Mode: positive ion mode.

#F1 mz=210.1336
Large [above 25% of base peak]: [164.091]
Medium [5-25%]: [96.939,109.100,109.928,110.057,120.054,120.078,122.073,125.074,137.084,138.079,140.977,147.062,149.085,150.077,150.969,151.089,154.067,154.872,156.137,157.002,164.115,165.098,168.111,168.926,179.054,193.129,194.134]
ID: C9H16N5O+; most likely C9H15N5O as [M+H]+. No structure assigned. Confidence 0.84. RT 2.7 min.
Structure candidates for C9H15N5O [M+H]+, most likely first: minoxidil, N=c1nc(N2CCCCC2)cc(N)n1O (0.50); something else (0.50)
Peak assignments: 168.111 C8H14N3O+ loss of CH2N2; 164.091 C7H10N5+ loss of C2H6O; 150.077 C6H8N5+ loss of C3H8O; 120.054 C6H6N3+ loss of C3H10N2O

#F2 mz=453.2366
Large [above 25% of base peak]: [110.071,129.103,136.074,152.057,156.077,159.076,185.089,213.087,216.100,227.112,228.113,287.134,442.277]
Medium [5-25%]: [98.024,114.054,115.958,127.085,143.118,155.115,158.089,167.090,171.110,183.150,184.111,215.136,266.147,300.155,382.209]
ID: Small ions: 98.024 C4H4NO2+. RT 3.1 min.

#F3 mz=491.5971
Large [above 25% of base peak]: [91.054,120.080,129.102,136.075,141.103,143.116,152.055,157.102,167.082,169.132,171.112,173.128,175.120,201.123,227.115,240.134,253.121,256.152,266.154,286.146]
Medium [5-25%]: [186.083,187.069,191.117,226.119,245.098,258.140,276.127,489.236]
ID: Small ions: 141.103 C7H13N2O+, 91.054 C7H7+. Possible markers: 91.054 (benzyl or tropylium). RT 3.3 min.

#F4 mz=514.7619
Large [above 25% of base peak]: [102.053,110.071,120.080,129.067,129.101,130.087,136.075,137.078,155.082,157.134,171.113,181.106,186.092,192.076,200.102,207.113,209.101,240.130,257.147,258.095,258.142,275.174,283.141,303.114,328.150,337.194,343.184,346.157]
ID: Small ions: 157.134 C8H17N2O+, 102.053 C4H8NO2+. RT 3.4 min.

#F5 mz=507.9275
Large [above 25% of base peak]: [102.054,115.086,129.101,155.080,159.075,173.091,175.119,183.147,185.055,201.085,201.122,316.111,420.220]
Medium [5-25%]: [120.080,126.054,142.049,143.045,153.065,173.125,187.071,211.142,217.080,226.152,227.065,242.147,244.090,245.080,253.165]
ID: Small ions: 142.049 C6H8NO3+, 115.086 C5H11N2O+, 102.054 C4H8NO2+. RT 3.4 min.

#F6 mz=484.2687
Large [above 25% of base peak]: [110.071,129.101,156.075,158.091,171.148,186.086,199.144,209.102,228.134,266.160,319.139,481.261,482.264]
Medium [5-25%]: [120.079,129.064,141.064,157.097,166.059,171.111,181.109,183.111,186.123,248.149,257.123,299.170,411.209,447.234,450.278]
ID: Neutral losses: H2S to 450.278. RT 3.4 min.

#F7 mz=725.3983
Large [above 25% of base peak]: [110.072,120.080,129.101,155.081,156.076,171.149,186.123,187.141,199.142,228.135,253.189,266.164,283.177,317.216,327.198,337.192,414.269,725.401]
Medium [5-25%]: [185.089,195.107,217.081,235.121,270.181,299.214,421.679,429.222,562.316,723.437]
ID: Not annotated. RT 3.4 min.

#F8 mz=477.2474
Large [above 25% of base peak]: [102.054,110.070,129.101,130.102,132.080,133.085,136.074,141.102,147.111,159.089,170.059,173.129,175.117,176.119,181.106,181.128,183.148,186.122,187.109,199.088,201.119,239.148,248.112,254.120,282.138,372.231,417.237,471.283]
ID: Small ions: 147.111 C6H15N2O2+, 102.054 C4H8NO2+. RT 3.5 min.

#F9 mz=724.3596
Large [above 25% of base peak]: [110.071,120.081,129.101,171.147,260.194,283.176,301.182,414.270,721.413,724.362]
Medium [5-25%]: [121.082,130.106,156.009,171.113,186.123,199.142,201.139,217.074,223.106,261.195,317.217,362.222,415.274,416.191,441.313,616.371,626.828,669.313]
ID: No confident match or formula. RT 3.5 min.

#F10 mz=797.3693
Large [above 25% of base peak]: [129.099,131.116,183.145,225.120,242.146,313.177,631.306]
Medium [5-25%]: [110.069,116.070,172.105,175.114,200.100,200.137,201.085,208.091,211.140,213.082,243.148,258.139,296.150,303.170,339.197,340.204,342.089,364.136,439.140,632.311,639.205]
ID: Small ions: 116.070 C5H10NO2+. RT 3.6 min.

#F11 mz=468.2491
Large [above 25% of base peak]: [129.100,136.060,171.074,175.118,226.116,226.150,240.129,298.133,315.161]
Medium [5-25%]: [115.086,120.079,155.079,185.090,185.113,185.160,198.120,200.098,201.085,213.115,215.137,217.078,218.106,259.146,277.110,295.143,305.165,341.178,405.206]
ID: Small ions: 115.086 C5H11N2O+. RT 3.6 min.

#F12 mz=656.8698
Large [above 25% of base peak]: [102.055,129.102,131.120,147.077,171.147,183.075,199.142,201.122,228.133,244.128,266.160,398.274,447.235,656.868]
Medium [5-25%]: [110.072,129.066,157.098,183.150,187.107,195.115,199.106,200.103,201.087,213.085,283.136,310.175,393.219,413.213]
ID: Small ions: 102.055 C4H8NO2+. RT 3.8 min.

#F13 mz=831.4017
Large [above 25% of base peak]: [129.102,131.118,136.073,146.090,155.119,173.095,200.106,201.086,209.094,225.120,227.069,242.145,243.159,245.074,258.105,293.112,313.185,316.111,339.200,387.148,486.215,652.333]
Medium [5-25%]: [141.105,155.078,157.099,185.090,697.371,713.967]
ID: Small ions: 146.090 C5H12N3O2+, 131.118 C6H15N2O+. RT 3.9 min.

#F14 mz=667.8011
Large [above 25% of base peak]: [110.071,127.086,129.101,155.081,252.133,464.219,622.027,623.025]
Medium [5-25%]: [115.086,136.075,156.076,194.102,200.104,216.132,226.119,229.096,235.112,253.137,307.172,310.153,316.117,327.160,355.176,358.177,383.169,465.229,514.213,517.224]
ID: Small ions: 115.086 C5H11N2O+. RT 3.9 min.

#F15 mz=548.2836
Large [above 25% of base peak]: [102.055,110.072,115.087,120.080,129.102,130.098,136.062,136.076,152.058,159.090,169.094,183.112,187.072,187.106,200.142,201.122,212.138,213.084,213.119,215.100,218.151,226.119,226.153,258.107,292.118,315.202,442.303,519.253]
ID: Small ions: 115.087 C5H11N2O+, 102.055 C4H8NO2+. RT 3.9 min.

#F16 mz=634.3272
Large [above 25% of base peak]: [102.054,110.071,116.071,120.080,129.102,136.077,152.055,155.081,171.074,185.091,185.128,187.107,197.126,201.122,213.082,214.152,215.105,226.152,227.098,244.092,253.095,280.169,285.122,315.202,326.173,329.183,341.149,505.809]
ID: Small ions: 116.071 C5H10NO2+, 102.054 C4H8NO2+. RT 4.0 min.

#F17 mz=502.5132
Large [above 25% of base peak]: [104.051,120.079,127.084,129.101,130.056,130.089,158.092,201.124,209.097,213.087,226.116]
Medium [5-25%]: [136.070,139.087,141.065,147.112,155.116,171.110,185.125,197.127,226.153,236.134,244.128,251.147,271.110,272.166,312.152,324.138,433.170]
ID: Small ions: 139.087 C7H11N2O+. RT 4.0 min.

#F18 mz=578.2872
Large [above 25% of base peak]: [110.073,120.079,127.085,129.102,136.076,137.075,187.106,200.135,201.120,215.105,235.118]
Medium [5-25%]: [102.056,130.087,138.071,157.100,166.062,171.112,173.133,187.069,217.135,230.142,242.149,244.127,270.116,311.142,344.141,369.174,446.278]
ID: Small ions: 130.087 C6H12NO2+, 102.056 C4H8NO2+. RT 4.1 min.

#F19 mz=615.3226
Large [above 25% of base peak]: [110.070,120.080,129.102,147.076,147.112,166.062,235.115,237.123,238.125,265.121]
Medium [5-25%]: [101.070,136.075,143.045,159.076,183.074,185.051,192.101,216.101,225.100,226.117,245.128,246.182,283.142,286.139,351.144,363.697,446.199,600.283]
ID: Small ions: 101.070 C4H9N2O+. RT 4.1 min.

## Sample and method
Organism: Homo sapiens
Instrument: maXis
Preparation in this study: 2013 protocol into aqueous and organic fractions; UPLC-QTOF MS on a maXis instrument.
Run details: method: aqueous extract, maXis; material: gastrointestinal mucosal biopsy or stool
Project: Human dataset
Tags: Human, Gastrointestinal tract
Accession: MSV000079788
